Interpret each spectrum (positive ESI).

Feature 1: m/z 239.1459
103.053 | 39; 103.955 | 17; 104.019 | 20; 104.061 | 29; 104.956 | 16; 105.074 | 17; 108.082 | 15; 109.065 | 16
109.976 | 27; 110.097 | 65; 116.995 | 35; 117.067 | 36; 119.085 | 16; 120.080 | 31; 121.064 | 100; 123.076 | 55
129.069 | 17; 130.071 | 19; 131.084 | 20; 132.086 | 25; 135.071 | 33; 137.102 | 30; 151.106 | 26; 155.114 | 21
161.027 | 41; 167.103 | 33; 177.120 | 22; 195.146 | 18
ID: Formula: undetermined. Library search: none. RT = 17.4 min

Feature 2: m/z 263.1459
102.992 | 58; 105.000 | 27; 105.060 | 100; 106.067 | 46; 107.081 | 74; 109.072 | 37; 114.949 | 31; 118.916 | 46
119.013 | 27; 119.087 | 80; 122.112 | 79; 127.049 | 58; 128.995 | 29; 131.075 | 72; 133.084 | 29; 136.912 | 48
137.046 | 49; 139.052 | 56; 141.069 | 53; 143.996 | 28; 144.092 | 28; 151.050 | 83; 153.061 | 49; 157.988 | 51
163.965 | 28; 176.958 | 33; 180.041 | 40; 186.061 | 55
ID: Formula: undetermined. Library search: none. RT = 17.4 min

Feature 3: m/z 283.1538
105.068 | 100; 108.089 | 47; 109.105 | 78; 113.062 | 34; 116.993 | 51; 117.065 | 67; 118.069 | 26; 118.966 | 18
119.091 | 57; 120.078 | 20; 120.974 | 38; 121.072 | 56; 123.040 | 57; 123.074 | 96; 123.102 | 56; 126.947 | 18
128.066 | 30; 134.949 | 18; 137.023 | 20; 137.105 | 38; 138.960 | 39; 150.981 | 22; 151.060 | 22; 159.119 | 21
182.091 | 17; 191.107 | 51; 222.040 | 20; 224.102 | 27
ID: Best ion formula, uncertain: C15H23O5+. Another ion of the same compound would help confirm this. Some main peaks are unassigned, so the spectrum may be mixed. RT = 18.4 min

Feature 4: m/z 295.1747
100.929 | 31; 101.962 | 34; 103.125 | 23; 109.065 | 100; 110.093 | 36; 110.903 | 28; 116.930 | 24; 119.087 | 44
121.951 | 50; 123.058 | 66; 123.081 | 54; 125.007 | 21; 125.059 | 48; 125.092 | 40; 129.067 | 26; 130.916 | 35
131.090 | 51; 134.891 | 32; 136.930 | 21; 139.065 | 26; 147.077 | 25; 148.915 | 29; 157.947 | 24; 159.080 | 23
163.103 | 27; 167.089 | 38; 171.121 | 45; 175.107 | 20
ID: Low-mass fragments fit 147.077 C5H11N2O3+. Formula: undetermined. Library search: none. RT = 18.5 min

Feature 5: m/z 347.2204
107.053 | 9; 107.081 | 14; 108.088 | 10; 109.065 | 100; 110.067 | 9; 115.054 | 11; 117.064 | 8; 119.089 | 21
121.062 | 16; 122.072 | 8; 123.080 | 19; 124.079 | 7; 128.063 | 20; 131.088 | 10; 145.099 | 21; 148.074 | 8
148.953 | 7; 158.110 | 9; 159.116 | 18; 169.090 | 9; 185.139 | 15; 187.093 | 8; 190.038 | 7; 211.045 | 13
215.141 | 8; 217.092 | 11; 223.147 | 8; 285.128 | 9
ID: Low-mass fragments fit 115.054 C9H7+, 109.065 C7H9O+, 107.081 C3H11N2O2+. Formula: undetermined. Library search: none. RT = 18.5 min

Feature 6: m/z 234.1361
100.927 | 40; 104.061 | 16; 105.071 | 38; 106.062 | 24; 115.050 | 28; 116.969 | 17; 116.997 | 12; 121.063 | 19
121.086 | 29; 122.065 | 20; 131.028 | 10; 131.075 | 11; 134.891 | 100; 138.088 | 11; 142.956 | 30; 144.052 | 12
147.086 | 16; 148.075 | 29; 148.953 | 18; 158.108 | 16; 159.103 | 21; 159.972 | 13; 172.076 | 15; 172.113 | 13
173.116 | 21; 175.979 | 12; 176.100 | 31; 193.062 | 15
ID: Mass differences fit C2H5NO2 to 159.103. Formula: undetermined. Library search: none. RT = 19.0 min

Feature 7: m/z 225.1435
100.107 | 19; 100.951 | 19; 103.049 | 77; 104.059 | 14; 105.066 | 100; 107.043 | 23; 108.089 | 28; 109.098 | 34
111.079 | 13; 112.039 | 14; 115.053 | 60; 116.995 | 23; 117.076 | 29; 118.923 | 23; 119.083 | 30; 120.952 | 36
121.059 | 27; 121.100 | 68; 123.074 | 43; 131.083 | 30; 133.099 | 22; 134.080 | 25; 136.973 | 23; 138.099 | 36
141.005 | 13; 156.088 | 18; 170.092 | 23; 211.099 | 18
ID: Mass differences fit C3H9NO2 to 134.080. Low-mass fragments fit 105.066 C3H9N2O2+. Formula: undetermined. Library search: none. RT = 19.5 min

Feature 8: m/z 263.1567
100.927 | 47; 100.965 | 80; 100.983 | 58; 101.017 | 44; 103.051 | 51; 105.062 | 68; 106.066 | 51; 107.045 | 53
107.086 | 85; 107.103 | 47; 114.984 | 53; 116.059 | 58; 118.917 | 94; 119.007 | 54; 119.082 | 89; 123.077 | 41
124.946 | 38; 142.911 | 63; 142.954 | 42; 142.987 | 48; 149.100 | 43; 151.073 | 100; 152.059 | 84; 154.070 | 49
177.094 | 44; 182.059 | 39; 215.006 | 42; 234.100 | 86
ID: Low-mass fragments fit 107.086 C8H11+. Formula: undetermined. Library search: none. RT = 19.5 min

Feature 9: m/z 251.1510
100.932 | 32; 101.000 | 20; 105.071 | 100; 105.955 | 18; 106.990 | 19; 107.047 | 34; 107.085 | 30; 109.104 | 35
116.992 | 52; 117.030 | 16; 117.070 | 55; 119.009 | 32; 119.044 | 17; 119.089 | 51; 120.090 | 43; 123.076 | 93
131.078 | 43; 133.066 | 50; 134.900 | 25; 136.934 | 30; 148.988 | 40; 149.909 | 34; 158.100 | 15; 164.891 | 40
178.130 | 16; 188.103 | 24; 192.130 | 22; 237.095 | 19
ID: Low-mass fragments fit 117.070 C9H9+, 107.085 C8H11+. Formula: undetermined. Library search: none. RT = 19.8 min

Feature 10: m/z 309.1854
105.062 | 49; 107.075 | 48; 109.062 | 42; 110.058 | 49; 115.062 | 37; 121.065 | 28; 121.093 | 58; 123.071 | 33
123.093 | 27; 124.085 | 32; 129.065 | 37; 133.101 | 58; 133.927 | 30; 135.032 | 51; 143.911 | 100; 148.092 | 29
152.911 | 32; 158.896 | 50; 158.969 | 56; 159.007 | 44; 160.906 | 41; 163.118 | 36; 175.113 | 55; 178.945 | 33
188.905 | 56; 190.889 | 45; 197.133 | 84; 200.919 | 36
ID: Best ion formula, uncertain: C21H25O2+. Some main peaks are unassigned, so the spectrum may be mixed. RT = 20.2 min

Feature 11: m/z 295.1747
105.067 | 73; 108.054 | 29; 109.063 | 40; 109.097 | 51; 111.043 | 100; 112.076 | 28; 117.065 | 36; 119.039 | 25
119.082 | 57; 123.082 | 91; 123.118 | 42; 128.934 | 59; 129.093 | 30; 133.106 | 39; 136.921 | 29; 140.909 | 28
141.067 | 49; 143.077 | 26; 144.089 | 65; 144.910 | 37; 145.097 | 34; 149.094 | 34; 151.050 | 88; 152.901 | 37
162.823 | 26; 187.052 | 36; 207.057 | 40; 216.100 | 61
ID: Low-mass fragments fit 145.097 C6H13N2O2+, 112.076 C6H10NO+. Formula: undetermined. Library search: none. RT = 20.5 min

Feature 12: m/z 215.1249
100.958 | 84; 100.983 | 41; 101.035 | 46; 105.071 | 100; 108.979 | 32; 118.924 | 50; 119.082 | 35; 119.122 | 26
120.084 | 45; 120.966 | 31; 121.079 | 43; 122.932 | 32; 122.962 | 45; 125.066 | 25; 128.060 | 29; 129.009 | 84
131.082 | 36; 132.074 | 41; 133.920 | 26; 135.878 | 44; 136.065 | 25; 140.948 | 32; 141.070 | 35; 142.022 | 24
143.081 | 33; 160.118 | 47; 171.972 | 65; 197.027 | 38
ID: Formula: undetermined. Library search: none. RT = 20.6 min

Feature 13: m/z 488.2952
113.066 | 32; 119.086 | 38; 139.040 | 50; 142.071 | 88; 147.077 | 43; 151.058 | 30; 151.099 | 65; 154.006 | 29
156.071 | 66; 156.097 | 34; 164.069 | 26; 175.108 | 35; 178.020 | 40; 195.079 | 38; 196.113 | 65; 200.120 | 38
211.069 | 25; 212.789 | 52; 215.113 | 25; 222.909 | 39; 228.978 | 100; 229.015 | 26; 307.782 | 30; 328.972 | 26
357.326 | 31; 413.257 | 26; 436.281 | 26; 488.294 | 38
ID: Low-mass fragments fit 147.077 C5H11N2O3+, 119.086 C9H11+. Formula: undetermined. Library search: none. RT = 20.9 min

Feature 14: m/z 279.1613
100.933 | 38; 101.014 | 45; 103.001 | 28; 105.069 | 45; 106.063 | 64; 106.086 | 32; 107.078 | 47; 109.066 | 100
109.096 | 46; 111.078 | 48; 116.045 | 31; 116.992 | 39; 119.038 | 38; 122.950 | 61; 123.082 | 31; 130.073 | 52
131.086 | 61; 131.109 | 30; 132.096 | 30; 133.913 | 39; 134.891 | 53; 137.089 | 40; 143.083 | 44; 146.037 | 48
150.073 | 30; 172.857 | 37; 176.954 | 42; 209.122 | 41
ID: Low-mass fragments fit 131.086 C10H11+. Formula: undetermined. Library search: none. RT = 21.0 min

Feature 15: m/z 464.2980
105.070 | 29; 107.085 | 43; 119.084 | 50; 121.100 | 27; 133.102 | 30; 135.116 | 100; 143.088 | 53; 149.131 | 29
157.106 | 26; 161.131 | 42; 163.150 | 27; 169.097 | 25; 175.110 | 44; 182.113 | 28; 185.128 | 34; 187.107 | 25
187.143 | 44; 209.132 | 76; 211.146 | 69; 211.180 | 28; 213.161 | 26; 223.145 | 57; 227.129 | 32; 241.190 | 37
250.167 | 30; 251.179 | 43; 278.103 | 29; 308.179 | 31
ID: Low-mass fragments fit 169.097 C8H13N2O2+, 107.085 C8H11+, 105.070 C8H9+. Formula: undetermined. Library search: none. RT = 21.0 min

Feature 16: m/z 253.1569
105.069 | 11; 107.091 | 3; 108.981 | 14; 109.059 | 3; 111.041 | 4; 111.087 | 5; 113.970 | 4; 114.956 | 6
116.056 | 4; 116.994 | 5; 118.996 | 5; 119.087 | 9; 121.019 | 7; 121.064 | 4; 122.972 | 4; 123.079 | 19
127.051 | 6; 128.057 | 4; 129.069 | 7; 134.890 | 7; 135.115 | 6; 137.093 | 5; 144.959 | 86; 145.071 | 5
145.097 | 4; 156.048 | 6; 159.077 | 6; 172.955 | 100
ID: Low-mass fragments fit 159.077 C6H11N2O3+, 127.051 C5H7N2O2+. Formula: undetermined. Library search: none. RT = 21.3 min

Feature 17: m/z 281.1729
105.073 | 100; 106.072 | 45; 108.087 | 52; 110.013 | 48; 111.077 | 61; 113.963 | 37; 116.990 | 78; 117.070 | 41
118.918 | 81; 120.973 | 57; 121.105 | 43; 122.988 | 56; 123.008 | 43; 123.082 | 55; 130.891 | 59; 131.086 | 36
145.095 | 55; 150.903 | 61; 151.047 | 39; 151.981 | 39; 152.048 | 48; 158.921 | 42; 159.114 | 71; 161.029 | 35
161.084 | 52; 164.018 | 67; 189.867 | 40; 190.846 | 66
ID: Low-mass fragments fit 117.070 C9H9+. Formula: undetermined. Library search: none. RT = 21.7 min

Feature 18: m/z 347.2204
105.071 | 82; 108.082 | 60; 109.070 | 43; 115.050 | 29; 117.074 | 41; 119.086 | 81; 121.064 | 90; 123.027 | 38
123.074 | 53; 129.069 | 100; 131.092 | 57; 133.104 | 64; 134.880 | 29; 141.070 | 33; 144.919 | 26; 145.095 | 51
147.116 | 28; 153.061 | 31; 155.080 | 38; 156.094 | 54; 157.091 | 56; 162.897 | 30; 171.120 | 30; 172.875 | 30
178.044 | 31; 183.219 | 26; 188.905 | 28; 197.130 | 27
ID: Low-mass fragments fit 141.070 C11H9+, 115.050 C4H7N2O2+. Formula: undetermined. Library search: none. RT = 21.8 min

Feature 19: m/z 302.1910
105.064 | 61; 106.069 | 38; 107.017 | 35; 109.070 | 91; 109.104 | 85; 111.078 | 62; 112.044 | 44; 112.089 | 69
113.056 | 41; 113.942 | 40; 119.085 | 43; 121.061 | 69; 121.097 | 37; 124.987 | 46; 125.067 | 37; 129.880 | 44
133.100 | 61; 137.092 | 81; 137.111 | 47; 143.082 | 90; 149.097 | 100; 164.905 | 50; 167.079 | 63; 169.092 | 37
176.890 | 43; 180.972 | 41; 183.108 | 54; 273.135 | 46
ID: Low-mass fragments fit 143.082 C6H11N2O2+, 121.097 C4H13N2O2+, 119.085 C9H11+. Formula: undetermined. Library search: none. RT = 22.2 min

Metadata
Listed for the study as a whole: rat, mouse
Instrument: 6530 QTOF/MS
Preparation in this study: Plasma samples from orally dosed animals analysed by LC-MS/MS on an Agilent 6530 QTOF.
Sample metadata: time: 1 h; material: plasma
Dataset: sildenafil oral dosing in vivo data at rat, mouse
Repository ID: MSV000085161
